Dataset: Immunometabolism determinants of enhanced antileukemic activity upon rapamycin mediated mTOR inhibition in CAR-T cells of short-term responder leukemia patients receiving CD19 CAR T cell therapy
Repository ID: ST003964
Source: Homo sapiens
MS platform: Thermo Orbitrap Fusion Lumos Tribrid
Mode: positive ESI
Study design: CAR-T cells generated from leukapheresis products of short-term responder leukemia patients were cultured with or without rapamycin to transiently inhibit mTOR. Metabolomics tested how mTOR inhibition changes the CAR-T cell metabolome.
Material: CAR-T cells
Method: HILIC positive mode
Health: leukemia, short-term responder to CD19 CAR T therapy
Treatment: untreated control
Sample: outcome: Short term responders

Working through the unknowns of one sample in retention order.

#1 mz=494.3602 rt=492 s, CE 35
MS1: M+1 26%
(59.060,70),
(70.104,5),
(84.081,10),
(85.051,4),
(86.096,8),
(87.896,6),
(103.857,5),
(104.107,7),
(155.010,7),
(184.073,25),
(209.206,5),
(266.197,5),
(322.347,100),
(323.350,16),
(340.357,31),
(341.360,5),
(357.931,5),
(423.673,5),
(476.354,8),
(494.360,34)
Low-mass fragments fit 104.107 C5H14NO+, 86.096 C5H12N+, 84.081 C5H10N+, 59.060 C2H7N2+. No confident formula. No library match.

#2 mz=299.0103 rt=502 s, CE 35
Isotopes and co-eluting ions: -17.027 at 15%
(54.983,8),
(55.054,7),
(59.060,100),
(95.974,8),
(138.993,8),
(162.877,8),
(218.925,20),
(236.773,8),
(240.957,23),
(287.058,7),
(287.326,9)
Low-mass fragments fit 59.060 C2H7N2+, 55.054 C4H7+. No confident formula. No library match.

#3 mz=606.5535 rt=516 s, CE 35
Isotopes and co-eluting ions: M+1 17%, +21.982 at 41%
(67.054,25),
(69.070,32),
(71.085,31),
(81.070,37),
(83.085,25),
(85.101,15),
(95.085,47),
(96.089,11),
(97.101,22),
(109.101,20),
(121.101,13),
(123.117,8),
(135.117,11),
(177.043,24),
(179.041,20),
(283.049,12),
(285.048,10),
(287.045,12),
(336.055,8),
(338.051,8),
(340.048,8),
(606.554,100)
Ion formula probably C39H73O4+.
